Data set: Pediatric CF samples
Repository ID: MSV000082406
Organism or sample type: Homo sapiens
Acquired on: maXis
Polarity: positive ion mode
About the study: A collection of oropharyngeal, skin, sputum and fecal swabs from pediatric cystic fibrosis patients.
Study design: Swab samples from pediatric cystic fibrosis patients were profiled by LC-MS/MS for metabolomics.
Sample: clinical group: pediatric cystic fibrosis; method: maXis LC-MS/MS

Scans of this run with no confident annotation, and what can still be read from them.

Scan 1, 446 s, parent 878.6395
strong (>30%): 133.0856 [C6H13O3+] 177.1119 [C8H17O4+] 878.6385 [precursor]
medium (5-30%): 89.0601 [C4H9O2+] 117.0913 [C6H13O2+] 183.2092 221.1369 [C10H21O5+] 227.2351 [C15H31O+] 265.1630 [C12H25O6+] 271.2617 [C17H35O2+] 315.2867 353.2142 [C16H33O8+] 861.6147 [C43H89O16+ loss of NH3] 862.6194
C43H92NO16+; most likely C43H88O16 as [M+NH4]+. No structure assigned. Estimated probability 0.71.
Structure candidates for C43H88O16 [M+NH4]+, most likely first: CCCCCCCCCCCCCOCCOCCOCCOCCOCCOCCOCCOCCOCCOCCOCCOCCOCCOCCOCCO, p=42%; CC(C)CCCCCCCCCCOCCOCCOCCOCCOCCOCCOCCOCCOCCOCCOCCOCCOCCOCCOCCO, p=7%; none of these, p=51%

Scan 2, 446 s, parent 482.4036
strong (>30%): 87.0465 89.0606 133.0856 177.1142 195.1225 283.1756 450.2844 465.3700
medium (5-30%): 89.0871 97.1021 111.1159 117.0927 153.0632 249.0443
Composition C25H56NO7+; not identified further. This scan alone may not settle the call.

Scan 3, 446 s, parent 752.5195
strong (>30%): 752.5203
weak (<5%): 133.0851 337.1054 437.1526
Tentative composition C42H75NO8P+. This scan alone may not settle the call. Estimated probability 0.81.

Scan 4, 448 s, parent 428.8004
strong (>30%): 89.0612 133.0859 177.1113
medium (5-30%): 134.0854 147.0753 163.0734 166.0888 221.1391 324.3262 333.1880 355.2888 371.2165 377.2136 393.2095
Low-mass fragments fit 147.0753 C5H11N2O3+, 133.0859 C6H13O3+. Possible markers: 133.0859 (polyethylene glycol unit).

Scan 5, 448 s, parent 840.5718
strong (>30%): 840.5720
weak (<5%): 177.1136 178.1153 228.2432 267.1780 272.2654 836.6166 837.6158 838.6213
Tentative composition C46H83NO10P+. This scan alone may not settle the call.

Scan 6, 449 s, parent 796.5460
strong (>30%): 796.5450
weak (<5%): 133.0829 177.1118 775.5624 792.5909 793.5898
Tentative composition C44H79NO9P+. This scan alone may not settle the call.

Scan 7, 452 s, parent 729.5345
strong (>30%): 133.0854 [C6H13O3+] 177.1110 [C8H17O4+]
medium (5-30%): 87.0427 89.0603 [C4H9O2+] 149.0634 183.2098 [C13H27+] 219.1378 [C14H19O2+] 221.1344 309.1906 [C14H29O7+] 315.2922 385.1754 663.4596 725.4752 727.4600
Tentative composition C37H77O13+. Class: Organooxygen compounds. Estimated probability 0.81.
Structure candidates for C37H76O13 [M+H]+, most likely first: CCCCCCCCCCCCCOCCOCCOCCOCCOCCOCCOCCOCCOCCOCCOCCOCCO, p=14%; CC(C)CCCCCCCCCCOCCOCCOCCOCCOCCOCCOCCOCCOCCOCCOCCOCCO, p=5%; none of these, p=81%

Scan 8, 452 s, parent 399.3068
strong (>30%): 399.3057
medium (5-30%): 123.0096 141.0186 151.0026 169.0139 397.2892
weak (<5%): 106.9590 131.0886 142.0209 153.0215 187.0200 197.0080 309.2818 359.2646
Low-mass fragments fit 141.0186 C6H5O4+.

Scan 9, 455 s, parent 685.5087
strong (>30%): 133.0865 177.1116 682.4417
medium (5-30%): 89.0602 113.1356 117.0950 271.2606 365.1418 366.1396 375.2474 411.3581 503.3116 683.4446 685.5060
Tentative composition C35H73O12+.

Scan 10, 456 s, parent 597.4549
strong (>30%): 89.0591 [C4H9O2+] 105.0340 [C7H5O+] 133.0865 149.0593 [C9H9O2+] 163.0748 [C10H11O2+] 177.1121 [C8H17O4+] 233.0773 381.0923
medium (5-30%): 150.0653 164.0759 178.1204 193.0834 327.2014 [C14H31O8+] 479.1731
Tentative composition C31H65O10+. This scan alone may not settle the call. Estimated probability 0.79.

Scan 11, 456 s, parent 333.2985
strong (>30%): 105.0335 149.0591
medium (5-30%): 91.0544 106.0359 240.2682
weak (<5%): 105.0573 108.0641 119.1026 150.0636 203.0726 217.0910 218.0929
Tentative composition C19H41O4+. This scan alone may not settle the call.

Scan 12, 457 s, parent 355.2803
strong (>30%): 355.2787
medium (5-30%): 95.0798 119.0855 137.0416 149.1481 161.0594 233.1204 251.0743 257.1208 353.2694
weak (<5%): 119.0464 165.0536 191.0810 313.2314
Tentative composition C19H40NaO4+. This ion alone may not settle the call.

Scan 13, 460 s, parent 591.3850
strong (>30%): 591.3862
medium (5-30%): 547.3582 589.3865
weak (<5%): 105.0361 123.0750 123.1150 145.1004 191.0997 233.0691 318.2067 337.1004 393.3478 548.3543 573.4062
Tentative composition C29H60KO9+. This ion alone may not settle the call.

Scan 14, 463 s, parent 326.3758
strong (>30%): 186.2214 [C12H28N+] 326.3754 [precursor]
medium (5-30%): 184.2033
weak (<5%): 105.0325 179.0012 185.2135 187.2226
Tentatively Didecyl-dimethylammonium, CCCCCCCCCC[N+](C)(C)CCCCCCCCCC or a related isomer (C22H48N, [M]+). Class: Organonitrogen compounds. This scan alone may not settle the call. Estimated probability 0.56.
Structure candidates for C22H48N [M]+, most likely first: Didecyl-dimethylammonium, CCCCCCCCCC[N+](C)(C)CCCCCCCCCC, p=56%; none of these, p=44%

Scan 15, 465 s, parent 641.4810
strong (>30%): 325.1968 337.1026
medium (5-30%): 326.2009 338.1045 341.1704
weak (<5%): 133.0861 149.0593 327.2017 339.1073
Composition C33H69O11+; not identified further. This scan alone may not settle the call.

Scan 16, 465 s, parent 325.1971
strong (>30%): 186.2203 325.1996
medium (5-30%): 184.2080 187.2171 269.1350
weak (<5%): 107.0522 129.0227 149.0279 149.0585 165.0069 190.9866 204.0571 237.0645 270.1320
Tentative composition C16H30NaO5+. This ion alone may not settle the call. Much of the strong signal is not assigned to this ion.

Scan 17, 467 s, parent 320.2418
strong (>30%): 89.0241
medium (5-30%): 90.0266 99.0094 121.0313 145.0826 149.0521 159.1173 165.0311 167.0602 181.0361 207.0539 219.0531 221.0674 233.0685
Tentative composition C16H34NO5+. This scan alone may not settle the call. Much of the strong signal is not assigned to this ion.

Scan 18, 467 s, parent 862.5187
strong (>30%): 423.2485 [C20H40O7P+] 445.2310 [C21H35NO9+•]
medium (5-30%): 180.9886 [C4H6O6P+] 198.9999 [C4H8O7P+] 237.0511 [C8H14O6P+] 293.1129 [C12H22O6P+] 311.1240 [C12H24O7P+] 349.1768 [C16H30O6P+] 367.1848 424.2509
weak (<5%): 255.0612 368.1902 389.1675 446.2334
[2M+NH4]+ of C20H39O7P; best candidate, uncertain: dibutyl 2-dibutoxyphosphorylbutanedioate, CCCCOC(=O)CC(C(=O)OCCCC)P(=O)(OCCCC)OCCCC. This ion alone may not settle the call. Estimated probability 0.51.

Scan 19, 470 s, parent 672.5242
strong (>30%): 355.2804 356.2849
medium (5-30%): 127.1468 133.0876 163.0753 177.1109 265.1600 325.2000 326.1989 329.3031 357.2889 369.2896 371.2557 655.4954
Tentative composition C34H74NO11+. This scan alone may not settle the call. Much of the strong signal is not assigned to this ion.

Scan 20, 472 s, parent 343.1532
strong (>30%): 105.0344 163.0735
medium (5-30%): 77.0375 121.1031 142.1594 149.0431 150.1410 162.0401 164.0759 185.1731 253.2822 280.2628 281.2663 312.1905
Composition C20H23O5+; not identified further.

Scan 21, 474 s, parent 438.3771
strong (>30%): 89.0596 133.0853 239.1491 [C10H23O6+]
medium (5-30%): 134.0880 152.9950 162.9808 177.1131 180.9904 195.1222 [C8H19O5+] 271.2622 421.3535
weak (<5%): 151.0965 [C6H15O4+] 183.2088 227.2353
C23H52NO6+; most likely C23H48O6 as [M+NH4]+. No structure assigned. Estimated probability 0.86.
Structure candidates for C23H48O6 [M+NH4]+, most likely first: 2-[2-[2-[2-(2-tridecoxyethoxy)ethoxy]ethoxy]ethoxy]ethanol, CCCCCCCCCCCCCOCCOCCOCCOCCOCCO, p=13%; CCCCCCCCCCCC(C)OCCOCCOCCOCCOCCO (in silico), p=8%; CCCCCCCC(CCCCC)OCCOCCOCCOCCOCCO, p=3%; none of these, p=76%

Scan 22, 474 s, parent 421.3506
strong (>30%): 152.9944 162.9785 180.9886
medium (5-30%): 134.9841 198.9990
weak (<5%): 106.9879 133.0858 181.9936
Composition C23H49O6+; not identified further. This ion alone may not settle the call. Much of the strong signal is not assigned to this ion.

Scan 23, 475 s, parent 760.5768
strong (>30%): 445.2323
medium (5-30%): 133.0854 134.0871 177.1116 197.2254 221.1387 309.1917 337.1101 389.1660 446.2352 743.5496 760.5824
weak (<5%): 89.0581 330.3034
Tentative composition C38H82NO13+. Much of the strong signal is not assigned to this ion.

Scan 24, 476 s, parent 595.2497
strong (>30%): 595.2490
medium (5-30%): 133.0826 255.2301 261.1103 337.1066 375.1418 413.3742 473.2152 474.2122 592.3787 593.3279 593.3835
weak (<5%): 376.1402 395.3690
Tentative composition C31H40NaO10+. This scan alone may not settle the call.

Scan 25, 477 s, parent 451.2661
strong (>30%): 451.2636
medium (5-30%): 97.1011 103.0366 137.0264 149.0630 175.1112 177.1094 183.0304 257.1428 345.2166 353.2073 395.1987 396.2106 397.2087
Low-mass fragments fit 97.1011 C7H13+.

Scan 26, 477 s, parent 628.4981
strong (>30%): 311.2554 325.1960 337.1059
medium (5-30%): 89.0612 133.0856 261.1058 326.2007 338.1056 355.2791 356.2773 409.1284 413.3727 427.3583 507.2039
Tentative composition C32H70NO10+.

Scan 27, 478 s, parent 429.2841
strong (>30%): 179.0703 [C10H11O3+]
medium (5-30%): 97.0659 105.0317 105.0707 125.0586 [C7H9O2+] 133.0641 [C9H9O+] 151.0778 161.0611 195.0651 [C10H11O4+] 197.0786 207.0691 208.0674 240.1798 311.2936 [C20H39O2+]
Tentative composition C23H41O7+. This scan alone may not settle the call. Estimated probability 0.77.

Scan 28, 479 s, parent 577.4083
strong (>30%): 397.3448 [C28H45O+] 575.4130
medium (5-30%): 261.1103 [C15H17O4+] 337.1026 398.3483 399.3550
weak (<5%): 117.0909 157.1052 261.2584 338.1078 365.1416 577.4106 [precursor]
Tentative composition C34H57O7+. This scan alone may not settle the call. Estimated probability 0.70.
Structure candidates for C34H56O7 [M+H]+, most likely first: CC(C)C(C)CCC(C)C1CCC2C3CC=C4CC(OC5OC(CO)C(O)C(O)C5O)CCC4(C)C3C(=O)CC12C, p=11%; CC1CCC2(CC3CC4C5CCC6CC(OC7OC(CO)C(O)C(O)C7O)CCC6(C)C5CCC4(C)C3C2C)OC1, p=7%; none of these, p=82%

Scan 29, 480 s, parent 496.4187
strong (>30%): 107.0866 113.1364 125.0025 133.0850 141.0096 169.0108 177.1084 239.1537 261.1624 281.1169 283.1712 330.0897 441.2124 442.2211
Tentative composition C26H58NO7+. Much of the strong signal is not assigned to this ion.
